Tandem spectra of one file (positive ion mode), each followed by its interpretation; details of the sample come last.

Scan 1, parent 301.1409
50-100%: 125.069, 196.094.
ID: Composition C16H22NaO4+; not identified further. This ion alone may not settle the call. The spectrum may be mixed. Elutes at 4.8 min. Collision energy 40.

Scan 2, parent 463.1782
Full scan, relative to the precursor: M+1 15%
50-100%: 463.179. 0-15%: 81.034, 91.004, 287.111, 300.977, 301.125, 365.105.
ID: Best ion formula, uncertain: C18H32NaO12+. Elutes at 4.8 min. Collision energy 40.
Annotated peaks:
- 463.179 = C18H32NaO12+ (precursor)
- 301.125 = C12H22NaO7+
- 287.111 = C11H20NaO7+
- 81.034 = C5H5O+

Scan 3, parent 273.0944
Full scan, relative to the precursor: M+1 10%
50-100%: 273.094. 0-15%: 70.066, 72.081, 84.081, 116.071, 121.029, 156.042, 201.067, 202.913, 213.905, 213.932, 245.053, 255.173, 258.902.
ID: Low-mass fragments fit 116.071 C5H10NO2+, 84.081 C5H10N+, 72.081 C4H10N+, 70.066 C4H8N+. Commonly read as 84.081 (lysine or pipecolate immonium), 70.066 (proline immonium), though other structures fit. No confident formula. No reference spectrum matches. Elutes at 4.8 min. Collision energy 40.

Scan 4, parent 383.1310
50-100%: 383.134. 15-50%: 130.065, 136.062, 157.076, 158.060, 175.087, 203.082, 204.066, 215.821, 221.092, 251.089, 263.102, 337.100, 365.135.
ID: Likely calcium adduct ion: CaC16H27N2O4S+. The spectrum may be mixed. Elutes at 4.8 min. Collision energy 40.

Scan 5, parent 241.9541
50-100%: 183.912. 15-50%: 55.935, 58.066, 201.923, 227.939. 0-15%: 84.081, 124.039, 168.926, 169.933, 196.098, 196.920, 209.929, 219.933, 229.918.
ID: Likely inorganic or metal-containing ion. The spectrum may be mixed. Elutes at 4.9 min. Collision energy 40.

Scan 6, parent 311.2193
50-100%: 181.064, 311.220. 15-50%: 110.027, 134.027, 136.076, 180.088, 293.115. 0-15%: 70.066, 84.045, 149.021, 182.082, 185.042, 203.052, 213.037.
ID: Low-mass fragments fit 84.045 C4H6NO+, 70.066 C4H8N+. Commonly read as 84.045 (glutamate or glutamine fragment), though other structures fit. No confident formula. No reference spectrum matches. The spectrum may be mixed. Elutes at 4.8 min. Collision energy 40.

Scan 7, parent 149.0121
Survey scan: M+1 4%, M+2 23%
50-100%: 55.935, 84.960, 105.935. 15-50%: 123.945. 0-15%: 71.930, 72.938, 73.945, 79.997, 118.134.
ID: Likely inorganic or metal-containing ion. Elutes at 4.8 min. Collision energy 40.

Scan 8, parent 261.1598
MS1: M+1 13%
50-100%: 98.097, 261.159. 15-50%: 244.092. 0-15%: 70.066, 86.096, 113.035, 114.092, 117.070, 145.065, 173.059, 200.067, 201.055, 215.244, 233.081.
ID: Composition C15H21N2O2+; not identified further. This scan alone may not settle the call. Elutes at 4.8 min. Collision energy 40.
Annotated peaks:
- 261.159 = C15H21N2O2+ (precursor)
- 173.059 = C11H9O2+
- 145.065 = C10H9O+
- 117.070 = C9H9+
- 114.092 = C6H12NO+
- 113.035 = C4H5N2O2+
- 98.097 = C6H12N+
- 86.096 = C5H12N+
- 70.066 = C4H8N+

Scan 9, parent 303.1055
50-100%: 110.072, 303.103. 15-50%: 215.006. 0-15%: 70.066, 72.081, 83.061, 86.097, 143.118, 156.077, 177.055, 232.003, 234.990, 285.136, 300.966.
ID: Low-mass fragments fit 156.077 C6H10N3O2+, 110.072 C5H8N3+, 86.097 C5H12N+, 83.061 C4H7N2+, 72.081 C4H10N+, 70.066 C4H8N+. Commonly read as 110.072 (histidine immonium), 86.097 (leucine or isoleucine immonium), though other structures fit. No confident formula. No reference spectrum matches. The spectrum may be mixed. Elutes at 4.8 min. Collision energy 40.

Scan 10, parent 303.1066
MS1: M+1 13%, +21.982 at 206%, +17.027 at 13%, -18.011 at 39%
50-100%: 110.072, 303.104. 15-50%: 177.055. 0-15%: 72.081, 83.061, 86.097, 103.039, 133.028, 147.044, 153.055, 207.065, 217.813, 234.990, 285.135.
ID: Low-mass fragments fit 153.055 C8H9O3+, 110.072 C5H8N3+, 103.039 C4H7O3+, 86.097 C5H12N+, 83.061 C4H7N2+, 72.081 C4H10N+. Commonly read as 110.072 (histidine immonium), though other structures fit. No confident formula. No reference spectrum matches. Elutes at 4.8 min. Collision energy 40.

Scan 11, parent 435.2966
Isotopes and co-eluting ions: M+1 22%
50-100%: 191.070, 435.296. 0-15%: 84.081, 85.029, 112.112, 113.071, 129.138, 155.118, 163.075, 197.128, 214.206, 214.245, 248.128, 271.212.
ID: Tentative formulas, best first: C23H39N4O4+, score 0.51. The first would be C23H38N4O4 as [M+H]+. If C23H39N4O4+: peaks explained: 248.128 C14H18NO3+, 197.128 C10H17N2O2+, 191.070 C11H11O3+, 163.075 C10H11O2+, 155.118 C8H15N2O+, 113.071 C5H9N2O+, 112.112 C7H14N+, 85.029 C4H5O2+, 84.081 C5H10N+. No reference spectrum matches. Elutes at 4.8 min. Collision energy 40.

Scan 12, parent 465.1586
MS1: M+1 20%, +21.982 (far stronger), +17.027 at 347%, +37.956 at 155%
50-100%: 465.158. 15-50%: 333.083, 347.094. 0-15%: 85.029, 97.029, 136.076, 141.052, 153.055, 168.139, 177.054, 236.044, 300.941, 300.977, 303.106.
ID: Ion C17H30NaO13+, likely [M+Na]+ of C17H30O13; structure open. Elutes at 4.8 min. Collision energy 40.

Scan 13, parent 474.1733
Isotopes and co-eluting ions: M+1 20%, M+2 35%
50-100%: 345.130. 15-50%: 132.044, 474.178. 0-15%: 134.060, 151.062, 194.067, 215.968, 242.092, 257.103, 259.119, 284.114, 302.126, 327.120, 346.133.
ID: [M+H]+ of C20H23N7O7, probably Folinic acid, Nc1nc(=O)c2c([nH]1)NCC(CNc1ccc(C(=O)NC(CCC(=O)O)C(=O)O)cc1)N2C=O. Elutes at 4.8 min. Collision energy 40.
Annotated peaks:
- 474.178 = C20H24N7O7+ (precursor)
- 345.130 = C15H17N6O4+
- 302.126 = C14H16N5O3+
- 242.092 = C13H12N3O2+
- 194.067 = C7H8N5O2+ from *C1CNc2[nH]c(N)nc(=O)c2N1C=O
- 151.062 = C6H7N4O+
- 134.060 = C8H8NO+
- 132.044 = C8H6NO+
Candidates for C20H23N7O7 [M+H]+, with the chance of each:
- 71% Folinic acid, Nc1nc(=O)c2c([nH]1)NCC(CNc1ccc(C(=O)NC(CCC(=O)O)C(=O)O)cc1)N2C=O
- 29% not listed

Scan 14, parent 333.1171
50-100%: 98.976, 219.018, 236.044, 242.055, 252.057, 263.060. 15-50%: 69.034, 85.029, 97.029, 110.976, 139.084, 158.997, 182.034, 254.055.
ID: Composition C12H22NaO9+; not identified further. This scan alone may not settle the call. The spectrum may be mixed. Elutes at 4.8 min. Collision energy 40.

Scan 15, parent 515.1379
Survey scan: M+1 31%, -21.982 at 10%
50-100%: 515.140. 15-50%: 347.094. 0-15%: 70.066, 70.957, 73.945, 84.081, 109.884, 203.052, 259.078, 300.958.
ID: Low-mass fragments fit 84.081 C5H10N+, 70.066 C4H8N+. No confident formula. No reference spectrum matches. Elutes at 4.9 min. Collision energy 40.

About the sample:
Organism: Triticum aestivum
MS platform: Thermo Q Exactive HF-X Orbitrap
Sample: strain: Zhoumai 22; extract: 80% methanol; method: positive polarity, C18; material: grain; sample source: wheat grains; chromatography: Reversed phase; Thermo Hypersil GOLD C18 (100 x 2.1mm, 1.9um)
Dataset: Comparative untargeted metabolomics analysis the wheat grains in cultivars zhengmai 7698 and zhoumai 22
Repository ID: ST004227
